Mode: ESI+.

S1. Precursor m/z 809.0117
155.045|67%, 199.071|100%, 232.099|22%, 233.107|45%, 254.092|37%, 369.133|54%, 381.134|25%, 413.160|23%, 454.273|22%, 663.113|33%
Fragments with one fitting formula: 155.045 C6H7N2O3+. Retention 5.7 min.

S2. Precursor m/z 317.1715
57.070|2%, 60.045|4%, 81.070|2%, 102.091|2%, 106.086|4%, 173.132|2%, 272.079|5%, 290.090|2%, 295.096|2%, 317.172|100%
Fragments with one fitting formula: 173.132 C13H17+, 106.086 C4H12NO2+, 102.091 C5H12NO+, 81.070 C6H9+, 60.045 C2H6NO+, 57.070 C4H9+. Retention 5.9 min.

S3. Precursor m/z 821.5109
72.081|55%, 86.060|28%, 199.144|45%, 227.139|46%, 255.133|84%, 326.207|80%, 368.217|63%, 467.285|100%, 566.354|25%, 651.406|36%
Fragments with one fitting formula: 86.060 C4H8NO+, 72.081 C4H10N+. Retention 5.9 min.

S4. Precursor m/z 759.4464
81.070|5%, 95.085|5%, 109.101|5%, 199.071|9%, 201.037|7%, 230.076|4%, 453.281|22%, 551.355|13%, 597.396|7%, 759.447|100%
Precursor loses C6H10O5 to 597.396. Fragments with one fitting formula: 109.101 C8H13+, 95.085 C7H11+, 81.070 C6H9+. Retention 6.0 min.

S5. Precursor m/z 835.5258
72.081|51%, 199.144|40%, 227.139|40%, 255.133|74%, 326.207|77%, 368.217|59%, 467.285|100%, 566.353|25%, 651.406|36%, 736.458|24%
Fragments with one fitting formula: 72.081 C4H10N+. Retention 6.0 min.

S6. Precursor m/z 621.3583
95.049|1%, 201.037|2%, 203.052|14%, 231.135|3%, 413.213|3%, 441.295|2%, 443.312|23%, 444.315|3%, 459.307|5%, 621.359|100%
Precursor loses C6H10O5 to 459.307, C6H12O6 to 441.295. Retention 6.1 min.

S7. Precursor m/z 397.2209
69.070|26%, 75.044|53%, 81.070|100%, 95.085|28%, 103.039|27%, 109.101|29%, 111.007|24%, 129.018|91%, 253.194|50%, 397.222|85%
Best ion formula, uncertain: C21H33O7+. Confidence 0.77. Retention 6.2 min.
Peak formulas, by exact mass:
- 69.070 = C5H9+
- 75.044 = C3H7O2+
- 81.070 = C6H9+
- 95.085 = C7H11+
- 103.039 = C4H7O3+
- 109.101 = C8H13+
- 111.007 = C5H3O3+
- 129.018 = C5H5O4+
- 253.194 = C19H25+
- 397.222 = C21H33O7+ (precursor)

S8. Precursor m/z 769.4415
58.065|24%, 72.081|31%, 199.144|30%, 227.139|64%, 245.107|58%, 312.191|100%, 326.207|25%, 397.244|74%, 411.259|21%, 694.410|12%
Precursor loses C2H5NO2 to 694.410. Fragments with one fitting formula: 72.081 C4H10N+, 58.065 C3H8N+. Retention 6.3 min.

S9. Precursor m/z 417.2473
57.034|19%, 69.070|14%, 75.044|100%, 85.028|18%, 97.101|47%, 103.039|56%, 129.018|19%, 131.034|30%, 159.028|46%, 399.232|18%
Best ion formula, uncertain: C21H37O8+. Confidence 0.79. Retention 6.3 min.
Peak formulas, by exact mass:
- 57.034 = C3H5O+
- 69.070 = C5H9+
- 75.044 = C3H7O2+
- 85.028 = C4H5O2+
- 97.101 = C7H13+
- 103.039 = C4H7O3+
- 129.018 = C5H5O4+
- 131.034 = C5H7O4+
- 159.028 = C6H7O5+

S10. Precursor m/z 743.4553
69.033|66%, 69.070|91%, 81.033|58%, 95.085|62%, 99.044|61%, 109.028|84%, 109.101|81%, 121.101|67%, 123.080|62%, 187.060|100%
Best ion formula, uncertain: C39H67O13+. Another ion of the same compound would help confirm this. Confidence 0.71. Retention 6.3 min.
Peak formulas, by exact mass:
- 69.033 = C4H5O+
- 69.070 = C5H9+
- 81.033 = C5H5O+
- 95.085 = C7H11+
- 99.044 = C5H7O2+
- 109.028 = C6H5O2+
- 109.101 = C8H13+
- 123.080 = C8H11O+
- 187.060 = C8H11O5+

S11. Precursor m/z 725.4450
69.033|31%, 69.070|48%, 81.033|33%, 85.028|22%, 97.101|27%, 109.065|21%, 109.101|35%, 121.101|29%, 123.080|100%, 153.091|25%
Best ion formula, uncertain: C39H65O12+. Confidence 0.79. Retention 6.3 min.
Peak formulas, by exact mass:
- 69.033 = C4H5O+
- 69.070 = C5H9+
- 81.033 = C5H5O+
- 85.028 = C4H5O2+
- 97.101 = C7H13+
- 109.065 = C7H9O+
- 109.101 = C8H13+
- 123.080 = C8H11O+
- 153.091 = C9H13O2+

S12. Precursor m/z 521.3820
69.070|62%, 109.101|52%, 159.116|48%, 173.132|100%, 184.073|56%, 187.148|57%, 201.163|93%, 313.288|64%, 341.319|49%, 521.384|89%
Precursor loses C6H12O6 to 341.319. Fragments with one fitting formula: 173.132 C13H17+, 159.116 C12H15+, 109.101 C8H13+, 69.070 C5H9+. Retention 6.3 min.

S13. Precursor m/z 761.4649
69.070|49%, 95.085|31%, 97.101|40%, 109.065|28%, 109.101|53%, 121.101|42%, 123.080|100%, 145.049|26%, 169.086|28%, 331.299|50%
Fragments with one fitting formula: 145.049 C6H9O4+, 123.080 C8H11O+, 109.101 C8H13+, 109.065 C7H9O+, 97.101 C7H13+, 95.085 C7H11+, 69.070 C5H9+. Retention 6.3 min.

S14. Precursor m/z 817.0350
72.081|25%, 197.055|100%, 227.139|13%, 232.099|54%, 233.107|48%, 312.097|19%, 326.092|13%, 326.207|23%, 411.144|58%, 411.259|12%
Fragments with one fitting formula: 72.081 C4H10N+. Retention 6.4 min.

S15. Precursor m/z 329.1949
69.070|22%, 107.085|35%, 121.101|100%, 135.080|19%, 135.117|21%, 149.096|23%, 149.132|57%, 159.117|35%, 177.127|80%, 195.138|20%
Ion C17H29O6+, likely [M+H]+ of C17H28O6; structure open. Confidence 0.90. Retention 6.4 min.
Peak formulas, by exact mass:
- 69.070 = C5H9+
- 107.085 = C8H11+
- 135.080 = C9H11O+
- 135.117 = C10H15+
- 149.096 = C10H13O+
- 149.132 = C11H17+
- 159.117 = C12H15+
- 177.127 = C12H17O+
- 195.138 = C12H19O2+

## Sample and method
Organism: Alternaria
Mass spectrometer: Q Exactive
Preparation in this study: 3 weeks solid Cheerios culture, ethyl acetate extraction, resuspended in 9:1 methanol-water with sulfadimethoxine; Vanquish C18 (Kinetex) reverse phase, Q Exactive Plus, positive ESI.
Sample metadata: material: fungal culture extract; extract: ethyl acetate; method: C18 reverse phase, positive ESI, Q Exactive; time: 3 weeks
Project: Chemical and Genetic Fungal Diversity
MassIVE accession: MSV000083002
